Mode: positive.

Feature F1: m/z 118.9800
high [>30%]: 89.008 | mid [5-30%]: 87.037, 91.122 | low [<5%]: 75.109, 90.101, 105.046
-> Likely inorganic or metal-containing ion. This scan alone may not settle the call. (p = 0.78). Eluted at 634 s.

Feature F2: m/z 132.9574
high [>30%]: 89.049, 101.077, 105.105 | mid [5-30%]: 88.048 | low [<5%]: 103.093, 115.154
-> Likely inorganic or metal-containing ion. This scan alone may not settle the call. (p = 0.69). Eluted at 635 s.

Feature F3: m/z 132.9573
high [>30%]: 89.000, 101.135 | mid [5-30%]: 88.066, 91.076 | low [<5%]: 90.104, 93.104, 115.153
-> Likely inorganic or metal-containing ion. This scan alone may not settle the call. (p = 0.65). Eluted at 636 s.

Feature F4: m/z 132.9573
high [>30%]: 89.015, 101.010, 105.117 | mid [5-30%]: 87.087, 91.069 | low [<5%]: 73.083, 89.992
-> Likely inorganic or metal-containing ion. This scan alone may not settle the call. (p = 0.58). Eluted at 637 s.

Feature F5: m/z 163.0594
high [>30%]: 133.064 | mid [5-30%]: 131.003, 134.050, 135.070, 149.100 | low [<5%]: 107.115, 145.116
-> Tentative composition C6H11O5+. This scan alone may not settle the call. Some main peaks are unassigned, so the spectrum may be mixed. Eluted at 638 s.

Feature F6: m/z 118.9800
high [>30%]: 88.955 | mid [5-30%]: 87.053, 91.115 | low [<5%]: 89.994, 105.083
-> Likely inorganic or metal-containing ion. (p = 0.80). Eluted at 638 s.

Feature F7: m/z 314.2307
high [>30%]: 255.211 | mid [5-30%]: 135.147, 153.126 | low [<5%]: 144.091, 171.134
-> Tentative composition C17H32NO4+. This scan alone may not settle the call. Some main peaks are unassigned, so the spectrum may be mixed. Eluted at 639 s.

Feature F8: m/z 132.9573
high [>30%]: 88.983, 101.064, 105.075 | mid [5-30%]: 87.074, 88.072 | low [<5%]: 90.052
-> Likely inorganic or metal-containing ion. This scan alone may not settle the call. (p = 0.71). Eluted at 639 s.

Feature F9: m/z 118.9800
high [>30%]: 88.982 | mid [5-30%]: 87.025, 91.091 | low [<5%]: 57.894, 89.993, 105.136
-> Likely inorganic or metal-containing ion. This scan alone may not settle the call. (p = 0.78). Eluted at 639 s.

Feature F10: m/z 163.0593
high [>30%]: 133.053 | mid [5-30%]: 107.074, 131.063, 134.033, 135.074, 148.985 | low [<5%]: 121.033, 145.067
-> Tentative composition C6H11O5+. This scan alone may not settle the call. Some main peaks are unassigned, so the spectrum may be mixed. Eluted at 640 s.

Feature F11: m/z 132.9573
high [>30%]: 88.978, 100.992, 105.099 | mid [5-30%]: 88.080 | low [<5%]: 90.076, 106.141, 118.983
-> Likely inorganic or metal-containing ion. This scan alone may not settle the call. (p = 0.71). Eluted at 640 s.

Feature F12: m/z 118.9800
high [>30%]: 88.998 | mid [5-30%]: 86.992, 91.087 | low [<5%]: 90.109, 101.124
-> Likely inorganic or metal-containing ion. This scan alone may not settle the call. (p = 0.78). Eluted at 640 s.

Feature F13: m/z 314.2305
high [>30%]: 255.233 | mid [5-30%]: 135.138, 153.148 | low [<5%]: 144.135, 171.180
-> Tentative composition C17H32NO4+. This scan alone may not settle the call. (p = 0.66). Eluted at 640 s.
Assigned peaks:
  255.233 C16H31O2+ loss of CHNO2

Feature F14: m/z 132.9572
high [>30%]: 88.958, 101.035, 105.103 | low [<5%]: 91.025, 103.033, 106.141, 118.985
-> Likely inorganic or metal-containing ion. This scan alone may not settle the call. (p = 0.64). Eluted at 641 s.

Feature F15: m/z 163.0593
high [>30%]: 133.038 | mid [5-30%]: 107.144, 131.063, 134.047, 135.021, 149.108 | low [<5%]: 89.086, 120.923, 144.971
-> Tentative composition C6H11O5+. This scan alone may not settle the call. Some main peaks are unassigned, so the spectrum may be mixed. Eluted at 641 s.

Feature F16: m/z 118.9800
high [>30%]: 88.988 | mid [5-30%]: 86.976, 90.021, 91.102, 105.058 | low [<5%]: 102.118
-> Likely inorganic or metal-containing ion. This scan alone may not settle the call. (p = 0.78). Eluted at 641 s.

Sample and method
MS platform: LTQ Orbitrap Velos (Thermo Scientific)
Study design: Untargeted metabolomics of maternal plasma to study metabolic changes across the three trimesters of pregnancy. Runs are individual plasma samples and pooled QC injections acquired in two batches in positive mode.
Run type: pooled QC
Study: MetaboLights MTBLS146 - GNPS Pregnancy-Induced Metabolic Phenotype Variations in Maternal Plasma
Tags: Homo sapiens
